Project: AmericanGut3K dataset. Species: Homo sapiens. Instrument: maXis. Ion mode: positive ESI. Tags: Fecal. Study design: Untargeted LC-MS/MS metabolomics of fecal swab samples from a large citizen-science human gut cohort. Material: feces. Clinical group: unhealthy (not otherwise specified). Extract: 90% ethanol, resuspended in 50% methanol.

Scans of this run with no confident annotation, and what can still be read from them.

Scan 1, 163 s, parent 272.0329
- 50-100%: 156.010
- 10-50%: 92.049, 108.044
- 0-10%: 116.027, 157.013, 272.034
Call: [M+H]+ of C9H10N4O2S2; best candidate, uncertain: sulfamethizole, Cc1nnc(NS(=O)(=O)c2ccc(N)cc2)s1. The selected precursor is its M+1 isotope peak.

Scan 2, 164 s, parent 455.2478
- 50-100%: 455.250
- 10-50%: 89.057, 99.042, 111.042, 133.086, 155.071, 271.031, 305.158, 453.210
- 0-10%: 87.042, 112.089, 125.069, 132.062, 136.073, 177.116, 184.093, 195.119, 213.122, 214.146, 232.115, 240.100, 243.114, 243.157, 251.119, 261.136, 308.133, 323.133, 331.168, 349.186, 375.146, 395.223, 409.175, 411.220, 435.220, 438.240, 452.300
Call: Tentative composition C20H39O11+. A better scan would help confirm this.

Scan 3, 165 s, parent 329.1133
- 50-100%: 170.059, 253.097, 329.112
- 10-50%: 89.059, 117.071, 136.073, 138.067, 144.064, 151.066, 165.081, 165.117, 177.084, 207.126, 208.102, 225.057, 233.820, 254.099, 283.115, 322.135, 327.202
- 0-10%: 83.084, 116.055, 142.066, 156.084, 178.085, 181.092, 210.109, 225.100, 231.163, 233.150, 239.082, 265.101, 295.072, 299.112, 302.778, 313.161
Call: Tentative composition C17H17N2O5+. A better scan would help confirm this.
Peaks:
83.084: C6H11+
144.064: C6H10NO3+
170.059: C11H8NO+
178.085: C10H12NO2+
225.100: C14H13N2O+
239.082: C14H11N2O2+ (C3H6O3 lost)
253.097: C15H13N2O2+ (C2H4O3 lost)
329.112: C17H17N2O5+ precursor

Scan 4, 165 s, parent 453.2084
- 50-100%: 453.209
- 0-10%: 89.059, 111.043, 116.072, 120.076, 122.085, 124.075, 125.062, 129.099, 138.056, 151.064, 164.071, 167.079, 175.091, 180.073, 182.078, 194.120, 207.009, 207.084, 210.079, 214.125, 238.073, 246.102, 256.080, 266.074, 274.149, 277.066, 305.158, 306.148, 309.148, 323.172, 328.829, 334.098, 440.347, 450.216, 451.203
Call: Tentative composition C24H31F2O6+. A better scan would help confirm this.

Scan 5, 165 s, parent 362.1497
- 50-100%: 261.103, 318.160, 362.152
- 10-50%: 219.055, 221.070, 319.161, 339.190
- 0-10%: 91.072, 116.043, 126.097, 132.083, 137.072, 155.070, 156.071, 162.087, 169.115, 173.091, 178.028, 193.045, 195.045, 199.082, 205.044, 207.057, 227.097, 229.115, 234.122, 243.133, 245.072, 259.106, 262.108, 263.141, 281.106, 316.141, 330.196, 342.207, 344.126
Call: [M+H]+ of C18H20FN3O4, probably Levofloxacin, CC1COc2c(N3CCN(C)CC3)c(F)cc3c(=O)c(C(=O)O)cn1c23. Class: Quinolines and derivatives.
Candidates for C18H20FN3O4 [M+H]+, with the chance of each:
Levofloxacin, CC1COc2c(N3CCN(C)CC3)c(F)cc3c(=O)c(C(=O)O)cn1c23 (0.80)
COc1c(N2CCNCC2)c(F)cc2c(=O)c(C(=O)O)cn(C3CC3)c12 (0.04)
CC1C(C(=O)O)Oc2c(N3CCN(C)CC3)c(F)cc3c(=O)ccn1c23 (0.04)
none of these (0.12)
Peaks:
116.043: C3H6N3O2+
137.072: C4H10FN2O2+
162.087: C5H12N3O3+
173.091: C7H13N2O3+
195.045: C10H8FO3+
219.055: C11H8FN2O2+
221.070: C11H10FN2O2+
227.097: C14H12FN2+
245.072: C13H10FN2O2+
281.106: C17H14FN2O+ (CH7NO3 lost)
316.141: C17H19FN3O2+ (CH2O2 lost)
318.160: C17H21FN3O2+ (CO2 lost)
362.152: C18H21FN3O4+ precursor

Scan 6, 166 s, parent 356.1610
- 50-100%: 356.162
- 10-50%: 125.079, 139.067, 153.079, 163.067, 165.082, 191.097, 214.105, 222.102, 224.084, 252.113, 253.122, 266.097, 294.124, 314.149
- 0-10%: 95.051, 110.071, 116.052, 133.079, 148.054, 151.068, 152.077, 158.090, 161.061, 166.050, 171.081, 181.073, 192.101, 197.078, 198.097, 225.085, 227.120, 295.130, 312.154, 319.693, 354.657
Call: Tentative composition C16H23FN3O5+. Class: Azolidines.
Candidates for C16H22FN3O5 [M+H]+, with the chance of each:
CC(=O)NCC1CN(c2ccc(NCCOCCO)c(F)c2)C(=O)O1 (0.15)
CC(=O)NCC1CN(c2ccc(N(CCO)CCO)c(F)c2)C(=O)O1 (0.11)
none of these (0.74)
Peaks:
95.051: C3H8FO2+
139.067: C7H8FN2+
148.054: C9H7FN+
158.090: C6H12N3O2+
161.061: C7H10FO3+
163.067: C9H8FN2+
165.082: C9H10FN2+
171.081: C9H12FO2+
191.097: C11H12FN2+
214.105: C10H16NO4+
224.084: C15H11FN+
253.122: C14H18FO3+
294.124: C14H17FN3O3+ (C2H6O2 lost)
312.154: C14H22N3O5+ (C2HF lost)
314.149: C14H21FN3O4+ (C2H2O lost)
356.162: C16H23FN3O5+ precursor

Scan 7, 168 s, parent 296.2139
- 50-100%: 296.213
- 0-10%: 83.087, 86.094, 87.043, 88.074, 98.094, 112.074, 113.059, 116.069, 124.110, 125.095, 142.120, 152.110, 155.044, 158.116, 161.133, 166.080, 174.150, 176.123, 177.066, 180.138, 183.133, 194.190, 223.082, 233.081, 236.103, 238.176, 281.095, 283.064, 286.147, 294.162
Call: By mass alone: 161.133 C12H17+, 87.043 C4H7O2+. Formula: undetermined. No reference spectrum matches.

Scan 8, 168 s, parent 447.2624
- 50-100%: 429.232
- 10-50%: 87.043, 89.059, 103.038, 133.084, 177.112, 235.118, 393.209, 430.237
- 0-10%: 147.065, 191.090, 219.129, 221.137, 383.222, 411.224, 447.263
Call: By mass alone: 103.038 C4H7O3+, 89.059 C4H9O2+, 87.043 C4H7O2+. Formula: undetermined. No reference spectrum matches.

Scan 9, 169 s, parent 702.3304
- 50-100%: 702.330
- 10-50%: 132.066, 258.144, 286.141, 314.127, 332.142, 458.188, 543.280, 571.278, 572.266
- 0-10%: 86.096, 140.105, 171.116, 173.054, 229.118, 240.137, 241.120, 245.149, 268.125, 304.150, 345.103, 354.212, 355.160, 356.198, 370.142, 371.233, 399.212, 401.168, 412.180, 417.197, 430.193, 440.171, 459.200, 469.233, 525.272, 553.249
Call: C29H48N7O13+; most likely C29H47N7O13 as [M+H]+. No structure assigned.
Peaks:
86.096: C5H12N+
132.066: C5H10NO3+
171.116: C13H15+
173.054: C6H9N2O4+
240.137: C16H18NO+
553.249: C25H37N4O10+
702.330: C29H48N7O13+ precursor

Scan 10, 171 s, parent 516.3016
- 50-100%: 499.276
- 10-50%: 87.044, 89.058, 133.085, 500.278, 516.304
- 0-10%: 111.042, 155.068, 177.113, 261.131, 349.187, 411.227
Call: C22H46NO12+; most likely C22H42O12 as [M+NH4]+. No structure assigned.
Candidates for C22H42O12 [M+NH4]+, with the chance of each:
OCCOCCOCCOCCOC1COC2C(OCCOCCOCCOCCO)COC12 (0.46)
O=C(CCCCC(=O)OCCOCCOCCOCCO)OCCOCCOCCOCCO (0.07)
none of these (0.47)
Peaks:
87.044: C4H7O2+
89.058: C4H9O2+
111.042: C6H7O2+
133.085: C6H13O3+
155.068: C8H11O3+
261.131: C12H21O6+
499.276: C22H43O12+ (NH3 lost)
516.304: C22H46NO12+ precursor

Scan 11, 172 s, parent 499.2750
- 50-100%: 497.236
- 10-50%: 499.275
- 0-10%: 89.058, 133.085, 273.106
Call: Tentative composition C22H43O12+. Some main peaks are unassigned, so the spectrum may be mixed.

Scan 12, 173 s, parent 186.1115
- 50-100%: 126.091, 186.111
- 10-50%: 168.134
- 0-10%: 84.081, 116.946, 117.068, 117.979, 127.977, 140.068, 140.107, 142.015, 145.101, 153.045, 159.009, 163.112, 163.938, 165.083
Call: C9H16NO3+; most likely C9H15NO3 as [M+H]+. No structure assigned.
Peaks:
84.081: C5H10N+
126.091: C7H12NO+ (C2H4O2 lost)
140.107: C8H14NO+ (CH2O2 lost)
186.111: C9H16NO3+ precursor

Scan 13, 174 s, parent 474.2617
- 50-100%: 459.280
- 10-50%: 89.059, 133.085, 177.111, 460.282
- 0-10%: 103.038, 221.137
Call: By mass alone: 103.038 C4H7O3+, 89.059 C4H9O2+. Formula: undetermined. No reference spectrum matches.

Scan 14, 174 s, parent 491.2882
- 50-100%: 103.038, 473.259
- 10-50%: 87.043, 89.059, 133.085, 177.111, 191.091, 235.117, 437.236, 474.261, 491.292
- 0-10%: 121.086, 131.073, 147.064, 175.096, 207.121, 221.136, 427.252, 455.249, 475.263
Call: Tentative composition C28H44O5P+. The call may need more than this one scan.

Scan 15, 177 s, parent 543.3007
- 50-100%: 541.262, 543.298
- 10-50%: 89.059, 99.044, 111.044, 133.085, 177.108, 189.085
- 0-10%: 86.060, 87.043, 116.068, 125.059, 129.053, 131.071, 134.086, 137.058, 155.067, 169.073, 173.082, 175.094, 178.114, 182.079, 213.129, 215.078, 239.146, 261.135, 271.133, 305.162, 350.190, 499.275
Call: Tentative composition C24H47O13+.
